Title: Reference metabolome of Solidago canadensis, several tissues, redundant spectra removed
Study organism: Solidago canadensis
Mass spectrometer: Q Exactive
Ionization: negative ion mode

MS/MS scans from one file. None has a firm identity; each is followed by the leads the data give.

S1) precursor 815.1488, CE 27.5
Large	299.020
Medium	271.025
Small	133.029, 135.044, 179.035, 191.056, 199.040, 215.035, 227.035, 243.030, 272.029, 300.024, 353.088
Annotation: Ion C40H31O19-, likely [M-H]- of C40H32O19; structure open.
Fragment ions: 179.035 C9H7O4-; 191.056 C7H11O6-; 199.040 C12H7O3-; 243.030 C13H7O5-; 353.088 C16H17O9-

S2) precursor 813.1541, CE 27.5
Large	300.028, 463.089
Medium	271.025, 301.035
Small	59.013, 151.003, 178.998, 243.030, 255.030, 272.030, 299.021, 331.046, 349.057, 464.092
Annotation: Ion formula probably C37H33O21-.
Fragment ions: 243.030 C13H7O5-; 300.028 C15H8O7-•; 301.035 C15H9O7-; 331.046 C16H11O8-; 349.057 C16H13O9-; 463.089 C21H19O12-

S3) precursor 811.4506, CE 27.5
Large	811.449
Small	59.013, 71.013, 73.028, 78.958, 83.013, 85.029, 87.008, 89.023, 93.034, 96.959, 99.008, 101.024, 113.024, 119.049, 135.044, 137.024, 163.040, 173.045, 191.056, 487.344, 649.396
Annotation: Composition C42H67O15-; not identified further.

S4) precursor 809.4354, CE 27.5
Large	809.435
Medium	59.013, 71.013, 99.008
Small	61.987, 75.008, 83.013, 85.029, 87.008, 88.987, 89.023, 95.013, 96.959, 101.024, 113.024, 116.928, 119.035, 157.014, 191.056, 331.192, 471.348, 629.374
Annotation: Mass differences fit C6H12O6 to 629.374. No confident formula. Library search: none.

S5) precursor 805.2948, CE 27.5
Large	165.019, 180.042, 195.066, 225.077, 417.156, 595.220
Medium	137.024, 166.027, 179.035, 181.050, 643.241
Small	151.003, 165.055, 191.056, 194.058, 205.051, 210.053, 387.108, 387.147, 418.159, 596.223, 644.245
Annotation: [M-H]- of C39H50O18; a weak lead is COc1cc(C(O)C(CO)Oc2c(OC)cc(C3OCC4C(c5cc(OC)c(OC6OC(CO)C(O)C(O)C6O)c(OC)c5)OCC34)cc2OC)cc(OC)c1O or something close to it.
Fragment ions: 137.024 C7H5O3-; 165.019 C8H5O4-; 165.055 C9H9O3-; 166.027 C8H6O4-•; 179.035 C9H7O4-; 180.042 C9H8O4-•; 181.050 C9H9O4-; 191.056 C7H11O6-; 195.066 C10H11O4-; 205.051 C11H9O4-; 210.053 C10H10O5-•; 225.077 C11H13O5-; 387.108 C20H19O8-; 387.147 C21H23O7-; 417.156 C22H25O8-; 595.220 C32H35O11-; 643.241 C33H39O13-

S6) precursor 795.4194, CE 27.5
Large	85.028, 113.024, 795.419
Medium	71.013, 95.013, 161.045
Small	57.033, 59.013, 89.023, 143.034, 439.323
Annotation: Composition C41H63O15-; not identified further.

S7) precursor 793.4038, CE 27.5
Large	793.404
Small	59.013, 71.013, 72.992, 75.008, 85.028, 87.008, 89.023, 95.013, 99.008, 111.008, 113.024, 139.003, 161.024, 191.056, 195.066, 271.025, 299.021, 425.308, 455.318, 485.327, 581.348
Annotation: Ion formula probably C41H61O15-.

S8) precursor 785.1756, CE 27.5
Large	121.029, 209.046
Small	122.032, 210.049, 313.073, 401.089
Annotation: Tentatively O=C(O)c1ccc(C(=O)OCCOC(=O)c2ccc(C(=O)OCCOC(=O)c3ccc(C(=O)OCCOC(=O)c4ccc(C(=O)OCCO)cc4)cc3)cc2)cc1 (C40H34O17, [M-H]-).
Fragment ions: 121.029 C7H5O2-; 209.046 C10H9O5-; 313.073 C17H13O6-; 401.089 C20H17O9-
Ranked candidates for C40H34O17 [M-H]-: 0.67 O=C(O)c1ccc(C(=O)OCCOC(=O)c2ccc(C(=O)OCCOC(=O)c3ccc(C(=O)OCCOC(=O)c4ccc(C(=O)OCCO)cc4)cc3)cc2)cc1; 0.33 not listed

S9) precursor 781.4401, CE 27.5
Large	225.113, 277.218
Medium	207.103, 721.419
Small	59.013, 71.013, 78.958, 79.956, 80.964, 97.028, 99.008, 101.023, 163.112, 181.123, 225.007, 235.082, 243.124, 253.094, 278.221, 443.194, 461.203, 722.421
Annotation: Ion formula probably C41H65O14-.
Fragment ions: 163.112 C11H15O-; 181.123 C11H17O2-; 207.103 C12H15O3-; 225.113 C12H17O4-; 235.082 C9H15O7-; 243.124 C12H19O5-; 277.218 C18H29O2-; 443.194 C21H31O10-; 461.203 C21H33O11-; 721.419 C39H61O12- loss of C2H4O2

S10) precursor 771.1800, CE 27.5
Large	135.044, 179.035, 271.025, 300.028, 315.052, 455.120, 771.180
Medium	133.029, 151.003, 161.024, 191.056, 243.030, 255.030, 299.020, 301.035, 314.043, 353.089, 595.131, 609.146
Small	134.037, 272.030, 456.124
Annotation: Ion formula probably C36H35O19-.
Fragment ions: 133.029 C8H5O2-; 161.024 C9H5O3-; 179.035 C9H7O4-; 191.056 C7H11O6-; 243.030 C13H7O5-; 300.028 C15H8O7-•; 301.035 C15H9O7-; 314.043 C16H10O7-•; 315.052 C16H11O7-; 353.089 C16H17O9-; 455.120 C20H23O12-; 595.131 C26H27O16-; 609.146 C27H29O16-; 771.180 C36H35O19- precursor

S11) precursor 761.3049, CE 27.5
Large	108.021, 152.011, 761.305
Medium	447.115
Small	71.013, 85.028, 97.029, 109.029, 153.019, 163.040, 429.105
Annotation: Ion formula probably C40H49N4O7S2-.
Fragment ions: 108.021 C4H2N3O-; 109.029 C6H5O2-; 447.115 C23H19N4O4S-; 761.305 C40H49N4O7S2- precursor

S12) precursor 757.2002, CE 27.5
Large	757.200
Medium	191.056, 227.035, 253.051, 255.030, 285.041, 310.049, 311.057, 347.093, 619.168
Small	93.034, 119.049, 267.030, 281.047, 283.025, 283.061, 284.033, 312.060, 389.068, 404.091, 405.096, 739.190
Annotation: Ion C36H37O18-, likely [M-H]- of C36H38O18; structure open.
Fragment ions: 191.056 C7H11O6-; 227.035 C13H7O4-; 253.051 C15H9O4-; 281.047 C16H9O5-; 283.061 C16H11O5-; 284.033 C15H8O6-•; 285.041 C15H9O6-; 310.049 C17H10O6-•; 311.057 C17H11O6-; 347.093 C21H15O5-; 389.068 C22H13O7-; 404.091 C23H16O7-•; 619.168 C29H31O15-; 739.190 C36H35O17- loss of H2O; 757.200 C36H37O18- precursor

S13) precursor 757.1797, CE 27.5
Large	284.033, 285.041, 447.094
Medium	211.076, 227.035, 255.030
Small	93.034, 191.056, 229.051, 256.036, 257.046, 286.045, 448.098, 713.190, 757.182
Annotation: Ion C39H33O16-, likely [M-H]- of C39H34O16; structure open.
Fragment ions: 191.056 C7H11O6-; 211.076 C14H11O2-; 227.035 C13H7O4-; 229.051 C13H9O4-; 257.046 C14H9O5-; 284.033 C15H8O6-•; 285.041 C15H9O6-; 447.094 C21H19O11-; 713.190 C38H33O14- loss of CO2; 757.182 C39H33O16- precursor

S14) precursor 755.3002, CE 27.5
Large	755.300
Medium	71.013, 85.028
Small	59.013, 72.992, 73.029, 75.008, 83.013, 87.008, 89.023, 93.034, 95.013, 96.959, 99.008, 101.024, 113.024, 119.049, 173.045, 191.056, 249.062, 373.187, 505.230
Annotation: Candidate ion formulas, none certain: C33H47N4O16- (score 0.08, explains 92%). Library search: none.

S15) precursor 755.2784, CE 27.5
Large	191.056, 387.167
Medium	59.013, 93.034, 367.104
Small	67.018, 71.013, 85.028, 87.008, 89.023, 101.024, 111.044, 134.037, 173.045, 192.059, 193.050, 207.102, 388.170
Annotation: Ion formula probably C35H47O18-.
Fragment ions: 173.045 C7H9O5-; 191.056 C7H11O6-; 193.050 C10H9O4-; 207.102 C12H15O3-; 367.104 C17H19O9-; 387.167 C18H27O9-

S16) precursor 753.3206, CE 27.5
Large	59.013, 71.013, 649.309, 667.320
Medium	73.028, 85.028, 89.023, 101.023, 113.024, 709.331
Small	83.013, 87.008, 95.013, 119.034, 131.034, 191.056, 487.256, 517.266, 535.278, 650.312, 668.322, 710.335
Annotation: Mass differences fit CO2 to 709.331, C3H2O3 to 667.320. No confident formula. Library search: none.

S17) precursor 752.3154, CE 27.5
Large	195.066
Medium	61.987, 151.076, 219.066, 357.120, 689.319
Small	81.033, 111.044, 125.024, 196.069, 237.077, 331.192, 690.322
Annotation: No confident formula. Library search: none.

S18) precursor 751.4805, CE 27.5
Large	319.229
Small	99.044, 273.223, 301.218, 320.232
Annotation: Candidate ion formulas, none certain: C46H63N4O5- (score 0.09, explains 100%). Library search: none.

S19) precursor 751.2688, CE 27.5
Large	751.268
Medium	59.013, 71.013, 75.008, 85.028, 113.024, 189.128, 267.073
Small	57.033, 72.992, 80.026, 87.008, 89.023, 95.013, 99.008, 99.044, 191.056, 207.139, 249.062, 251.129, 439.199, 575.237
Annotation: Mass differences fit C6H8O6 to 575.237. Fragments with one fitting formula: 80.026 C3H2N3-. No confident formula. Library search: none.

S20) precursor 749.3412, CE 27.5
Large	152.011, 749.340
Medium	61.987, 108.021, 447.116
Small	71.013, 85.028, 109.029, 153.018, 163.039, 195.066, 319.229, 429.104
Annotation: Fragments with one fitting formula: 108.021 C4H2N3O-. Candidate ion formulas, none certain: C40H53N4O6S2- (score 0.30, explains 91%). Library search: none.

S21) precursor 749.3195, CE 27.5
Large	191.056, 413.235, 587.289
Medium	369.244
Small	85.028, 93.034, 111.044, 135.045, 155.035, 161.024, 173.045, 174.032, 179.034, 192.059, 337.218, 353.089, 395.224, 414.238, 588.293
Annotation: Candidate ion formulas, none certain: C42H45N4O9- (score 0.09, explains 97%). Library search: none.

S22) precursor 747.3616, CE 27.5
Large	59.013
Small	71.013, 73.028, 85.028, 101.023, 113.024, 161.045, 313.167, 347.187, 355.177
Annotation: Candidate ion formulas, none certain: C41H55N4O5S2- (score 0.22, explains 100%). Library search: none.
